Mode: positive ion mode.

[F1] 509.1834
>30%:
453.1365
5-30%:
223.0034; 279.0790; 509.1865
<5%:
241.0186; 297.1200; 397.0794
Tentative formulas, best first: C26H29N4O5S+ (score 0.10, explains 90%). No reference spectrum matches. RT = 35.4 min

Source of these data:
Species: Mus musculus
Mass spectrometer: LTQ Orbitrap Velos
Strain: C57BL/6J
Extract: MPLEx chloroform/methanol, lipid phase
Method: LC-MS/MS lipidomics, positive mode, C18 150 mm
Time: 4 days
Treatment: wild-type West Nile virus
Material: brain cortex
Project: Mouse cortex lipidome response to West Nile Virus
Tags: omics, lipidomics, WNV
